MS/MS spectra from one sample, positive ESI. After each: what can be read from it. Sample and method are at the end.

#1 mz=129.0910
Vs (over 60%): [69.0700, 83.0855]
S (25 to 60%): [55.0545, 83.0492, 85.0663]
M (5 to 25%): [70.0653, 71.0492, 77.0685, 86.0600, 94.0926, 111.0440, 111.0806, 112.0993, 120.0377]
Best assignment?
Losses from the precursor: H2O to 111.0806, CH2O2 to 83.0855, C2H6O to 83.0492, C2H4O2 to 69.0700. Low-mass fragments fit 111.0806 C7H11O+, 86.0600 C4H8NO+, 83.0855 C6H11+, 83.0492 C5H7O+, 71.0492 C4H7O+, 70.0653 C4H8N+, 69.0700 C5H9+, 55.0545 C4H7+. Elutes at 0.2 min.

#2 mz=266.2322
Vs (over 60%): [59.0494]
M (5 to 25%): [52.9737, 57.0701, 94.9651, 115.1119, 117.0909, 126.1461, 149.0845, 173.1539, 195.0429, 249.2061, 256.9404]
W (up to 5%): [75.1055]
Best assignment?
[M+NH4]+ of C13H28O4; a weak lead is Tri(propylene glycol) butyl ether, CCCCOCC(C)OCC(C)OCC(C)O or something close to it. Elutes at 0.2 min.
Possible structures for C13H28O4 [M+NH4]+ (probability): Tri(propylene glycol) butyl ether, CCCCOCC(C)OCC(C)OCC(C)O, p=18%; 3-[3-(3-butoxypropoxy)propoxy]propan-1-ol, CCCCOCCCOCCCOCCCO, p=14%; none of these, p=68%
Peaks: 57.0701: C4H9+; 59.0494: C3H7O+; 115.1119: C7H15O+; 117.0909: C6H13O2+; 173.1539: C10H21O2+ (loss of C3H11NO2); 249.2061: C13H29O4+ (loss of NH3)

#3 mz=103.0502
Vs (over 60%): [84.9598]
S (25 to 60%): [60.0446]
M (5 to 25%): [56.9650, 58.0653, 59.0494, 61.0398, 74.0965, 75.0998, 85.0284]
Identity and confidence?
Ion formula probably C3H7N2O2+. The call may need more than this one scan. Elutes at 0.4 min.

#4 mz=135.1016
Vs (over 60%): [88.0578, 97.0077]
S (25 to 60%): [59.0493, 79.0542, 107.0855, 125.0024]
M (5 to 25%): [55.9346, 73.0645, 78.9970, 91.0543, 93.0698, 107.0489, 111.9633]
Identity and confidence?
Ion formula probably C6H15O3+. Elutes at 0.7 min.

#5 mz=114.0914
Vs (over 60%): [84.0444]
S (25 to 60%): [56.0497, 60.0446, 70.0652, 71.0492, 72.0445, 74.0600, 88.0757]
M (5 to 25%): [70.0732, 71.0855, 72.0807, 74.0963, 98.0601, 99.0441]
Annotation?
Likely formula C6H11NO ([M+H]+, ion C6H12NO+). Elutes at 0.8 min.
Peaks: 56.0497: C3H6N+ (loss of C3H6O); 60.0446: C2H6NO+ (loss of C4H6); 70.0652: C4H8N+ (loss of C2H4O); 71.0492: C4H7O+ (loss of C2H5N); 71.0855: C5H11+ (loss of HNCO); 72.0445: C3H6NO+ (loss of C3H6); 72.0807: C4H10N+ (loss of C2H2O); 74.0600: C3H8NO+ (loss of C3H4); 84.0444: C4H6NO+ (loss of C2H6); 88.0757: C4H10NO+ (loss of C2H2); 98.0601: C5H8NO+ (loss of CH4)

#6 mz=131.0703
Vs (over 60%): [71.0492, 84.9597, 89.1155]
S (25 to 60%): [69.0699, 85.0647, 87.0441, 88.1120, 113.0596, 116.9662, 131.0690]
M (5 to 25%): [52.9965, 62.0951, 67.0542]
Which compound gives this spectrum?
Composition C6H11O3+; not identified further. Elutes at 0.9 min.

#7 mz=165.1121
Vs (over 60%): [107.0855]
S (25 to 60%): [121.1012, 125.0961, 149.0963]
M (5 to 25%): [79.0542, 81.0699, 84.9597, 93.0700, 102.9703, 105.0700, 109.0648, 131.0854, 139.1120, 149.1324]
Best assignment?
No confident match or formula. Elutes at 0.9 min.

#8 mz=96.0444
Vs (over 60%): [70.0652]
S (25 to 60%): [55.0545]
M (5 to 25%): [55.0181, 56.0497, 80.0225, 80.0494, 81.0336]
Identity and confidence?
Composition C5H6NO+; not identified further. Some main peaks are unassigned, so the spectrum may be mixed. Elutes at 0.9 min.

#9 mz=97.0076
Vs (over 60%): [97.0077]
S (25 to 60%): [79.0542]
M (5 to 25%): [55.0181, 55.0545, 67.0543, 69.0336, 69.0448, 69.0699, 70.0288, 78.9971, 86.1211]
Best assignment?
Losses from the precursor: H2O to 78.9971. Elutes at 0.9 min.

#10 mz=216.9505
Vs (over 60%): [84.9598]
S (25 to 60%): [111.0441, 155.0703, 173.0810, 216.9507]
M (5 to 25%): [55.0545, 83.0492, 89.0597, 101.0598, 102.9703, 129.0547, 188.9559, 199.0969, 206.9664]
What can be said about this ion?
No confident match or formula. Elutes at 1.0 min.

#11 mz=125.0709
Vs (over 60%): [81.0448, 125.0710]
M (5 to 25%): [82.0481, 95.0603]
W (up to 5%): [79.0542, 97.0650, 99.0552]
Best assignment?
Likely formula C6H8N2O ([M+H]+, ion C6H9N2O+). Elutes at 1.0 min.
Peaks: 81.0448: C4H5N2+ (loss of C2H4O); 95.0603: C5H7N2+ (loss of CH2O); 99.0552: C4H7N2O+ (loss of C2H2); 125.0710: C6H9N2O+ (precursor)

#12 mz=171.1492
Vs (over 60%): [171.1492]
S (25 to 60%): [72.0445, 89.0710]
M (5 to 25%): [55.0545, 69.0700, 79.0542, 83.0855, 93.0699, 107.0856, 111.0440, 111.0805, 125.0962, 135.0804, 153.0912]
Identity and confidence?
Ion formula probably C9H19N2O+. The call may need more than this one scan. Elutes at 1.0 min.
Possible structures for C9H18N2O [M+H]+ (probability): 3-Cyclohexyl-1,1-dimethylurea, CN(C)C(=O)NC1CCCCC1, p=12%; none of these, p=88%
Peaks: 55.0545: C4H7+; 69.0700: C5H9+; 72.0445: C3H6NO+ (loss of C6H13N); 79.0542: C6H7+ (loss of C3H12N2O); 83.0855: C6H11+ (loss of C3H8N2O); 89.0710: C3H9N2O+ (loss of C6H10); 93.0699: C7H9+ (loss of C2H10N2O); 107.0856: C8H11+ (loss of CH8N2O); 111.0805: C7H11O+ (loss of C2H8N2); 125.0962: C8H13O+ (loss of CH6N2); 171.1492: C9H19N2O+ (precursor)

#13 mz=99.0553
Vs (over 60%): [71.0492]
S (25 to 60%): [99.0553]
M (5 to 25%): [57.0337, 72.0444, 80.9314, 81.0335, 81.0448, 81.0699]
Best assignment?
Likely formula C4H6N2O ([M+H]+, ion C4H7N2O+). Elutes at 1.1 min.

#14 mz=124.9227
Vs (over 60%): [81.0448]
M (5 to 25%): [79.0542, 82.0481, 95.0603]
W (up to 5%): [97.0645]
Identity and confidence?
No annotation. Elutes at 1.1 min.

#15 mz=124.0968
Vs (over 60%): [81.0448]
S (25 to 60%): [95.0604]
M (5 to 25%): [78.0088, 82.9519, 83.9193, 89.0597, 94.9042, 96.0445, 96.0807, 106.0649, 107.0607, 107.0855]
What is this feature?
Losses from the precursor: H2O + NH3 to 89.0597. Elutes at 1.1 min.

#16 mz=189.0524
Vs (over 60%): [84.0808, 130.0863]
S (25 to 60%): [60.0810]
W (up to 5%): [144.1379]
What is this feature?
Low-mass fragments fit 84.0808 C5H10N+, 60.0810 C3H10N+. Elutes at 1.1 min.

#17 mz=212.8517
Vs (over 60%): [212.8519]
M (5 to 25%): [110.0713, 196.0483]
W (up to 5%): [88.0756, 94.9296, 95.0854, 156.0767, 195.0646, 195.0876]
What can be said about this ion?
Unknown. Elutes at 1.1 min.

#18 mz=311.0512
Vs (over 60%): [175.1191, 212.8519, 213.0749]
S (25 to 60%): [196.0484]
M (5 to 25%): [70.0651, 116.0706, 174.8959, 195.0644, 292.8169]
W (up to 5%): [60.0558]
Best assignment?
Losses from the precursor: H3PO4 to 213.0749. Low-mass fragments fit 70.0651 C4H8N+. Elutes at 1.2 min.

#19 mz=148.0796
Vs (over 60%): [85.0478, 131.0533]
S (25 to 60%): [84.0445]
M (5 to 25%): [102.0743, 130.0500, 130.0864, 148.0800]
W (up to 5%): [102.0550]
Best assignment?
Ion formula probably C5H11N2O3+. The selected precursor is its M+1 isotope peak. Elutes at 1.2 min.

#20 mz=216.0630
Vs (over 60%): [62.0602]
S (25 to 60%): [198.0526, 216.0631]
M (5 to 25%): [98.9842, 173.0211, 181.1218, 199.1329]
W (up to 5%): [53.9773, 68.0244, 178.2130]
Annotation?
[M+H]+ of C5H14NO6P, probably glycerol-3-phosphoethanolamine, NCCOP(=O)(O)OCC(O)CO. Elutes at 1.2 min.
Possible structures for C5H14NO6P [M+H]+ (probability): glycerol-3-phosphoethanolamine, NCCOP(=O)(O)OCC(O)CO, p=85%; none of these, p=15%
Peaks: 62.0602: C2H8NO+; 98.9842: H4O4P+; 173.0211: C3H10O6P+ (loss of C2H5N); 198.0526: C5H13NO5P+ (loss of H2O); 216.0631: C5H15NO6P+ (precursor)

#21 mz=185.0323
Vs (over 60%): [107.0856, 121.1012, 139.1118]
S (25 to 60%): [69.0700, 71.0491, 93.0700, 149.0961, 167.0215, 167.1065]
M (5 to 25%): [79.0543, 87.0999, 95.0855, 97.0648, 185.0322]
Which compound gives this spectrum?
Composition C5H10KN2O3+; not identified further. Another ion of the same compound would help confirm this. Some main peaks are unassigned, so the spectrum may be mixed. Elutes at 1.2 min.

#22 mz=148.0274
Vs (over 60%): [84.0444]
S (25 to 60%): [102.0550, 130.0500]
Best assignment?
Low-mass fragments fit 84.0444 C4H6NO+. Elutes at 1.3 min.

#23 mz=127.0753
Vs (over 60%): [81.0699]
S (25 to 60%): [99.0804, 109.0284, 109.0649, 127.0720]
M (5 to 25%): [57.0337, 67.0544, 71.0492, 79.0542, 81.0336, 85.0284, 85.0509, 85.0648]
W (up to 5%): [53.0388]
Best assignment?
Losses from the precursor: H2O to 109.0649, CO to 99.0804, C2H2O to 85.0648, CH2O2 to 81.0699. Low-mass fragments fit 109.0649 C7H9O+, 99.0804 C6H11O+, 85.0648 C5H9O+, 85.0284 C4H5O2+, 81.0699 C6H9+, 81.0336 C5H5O+, 79.0542 C6H7+, 71.0492 C4H7O+, 67.0544 C5H7+, 57.0337 C3H5O+. Elutes at 1.7 min.

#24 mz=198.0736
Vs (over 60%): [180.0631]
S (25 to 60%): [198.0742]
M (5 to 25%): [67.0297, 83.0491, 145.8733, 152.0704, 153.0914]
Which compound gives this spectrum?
Ion formula probably C7H13NNaO4+. Another ion of the same compound would help confirm this. Elutes at 1.7 min.
Peaks: 83.0491: C5H7O+; 180.0631: C7H11NNaO3+ (loss of H2O); 198.0742: C7H13NNaO4+ (precursor)

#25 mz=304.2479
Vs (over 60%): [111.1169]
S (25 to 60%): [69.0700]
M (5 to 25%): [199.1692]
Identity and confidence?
[M+NH4]+ of C16H30O4; probably 2,2,4-Trimethyl-1,3-pentadienol diisobutyrate, CC(C)C(=O)OCC(C)(C)C(OC(=O)C(C)C)C(C)C or a near isomer. Class: Carboxylic acids and derivatives. Elutes at 1.7 min.
Possible structures for C16H30O4 [M+NH4]+ (probability): 2,2,4-Trimethyl-1,3-pentadienol diisobutyrate, CC(C)C(=O)OCC(C)(C)C(OC(=O)C(C)C)C(C)C, p=45%; none of these, p=55%
Peaks: 69.0700: C5H9+; 111.1169: C8H15+; 199.1692: C12H23O2+

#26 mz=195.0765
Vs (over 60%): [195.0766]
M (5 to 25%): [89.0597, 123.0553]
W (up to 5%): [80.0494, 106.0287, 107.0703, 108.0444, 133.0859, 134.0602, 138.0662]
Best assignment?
Likely formula C9H11N2O3 ([M]+, ion C9H11N2O3+). Elutes at 1.8 min.

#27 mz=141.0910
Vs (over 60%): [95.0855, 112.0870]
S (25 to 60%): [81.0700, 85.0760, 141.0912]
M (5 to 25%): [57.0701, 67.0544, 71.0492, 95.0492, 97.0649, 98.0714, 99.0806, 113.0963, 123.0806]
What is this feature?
Likely formula C8H12O2 ([M+H]+, ion C8H13O2+). Elutes at 1.9 min.
Peaks: 57.0701: C4H9+ (loss of C4H4O2); 67.0544: C5H7+ (loss of C3H6O2); 71.0492: C4H7O+ (loss of C4H6O); 81.0700: C6H9+ (loss of C2H4O2); 95.0492: C6H7O+ (loss of C2H6O); 95.0855: C7H11+ (loss of CH2O2); 97.0649: C6H9O+ (loss of C2H4O); 99.0806: C6H11O+ (loss of C2H2O); 113.0963: C7H13O+ (loss of CO); 123.0806: C8H11O+ (loss of H2O); 141.0912: C8H13O2+ (precursor)

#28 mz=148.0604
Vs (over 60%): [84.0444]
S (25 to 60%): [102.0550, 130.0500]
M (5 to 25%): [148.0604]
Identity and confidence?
[M+H]+ of C5H9NO4, probably glutamic acid, NC(CCC(=O)O)C(=O)O. Class: Carboxylic acids and derivatives. Elutes at 2.0 min.
Possible structures for C5H9NO4 [M+H]+ (probability): glutamic acid, NC(CCC(=O)O)C(=O)O, p=81%; none of these, p=19%
Peaks: 84.0444: C4H6NO+ (loss of CH2O2 + H2O); 102.0550: C4H8NO2+ (loss of CH2O2); 130.0500: C5H8NO3+ (loss of H2O); 148.0604: C5H10NO4+ (precursor)

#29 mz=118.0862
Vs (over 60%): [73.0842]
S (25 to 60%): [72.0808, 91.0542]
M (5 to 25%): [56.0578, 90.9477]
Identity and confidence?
Composition C5H12NO2+; not identified further. Some main peaks are unassigned, so the spectrum may be mixed. Elutes at 2.0 min.

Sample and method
MS platform: Q Exactive HF
Preparation in this study: Reverse phase Acquity HSS T3 column (2.1 x 150 mm, 1.8 um); A water with 0.1% formic acid, B methanol; Q Exactive HF, data dependent MS/MS, positive mode.
Run details: run type: pooled QC; method: reverse phase, positive mode, data dependent acquisition, Q Exactive HF
Project: Komagataella phaffii metabolites RP MeOH
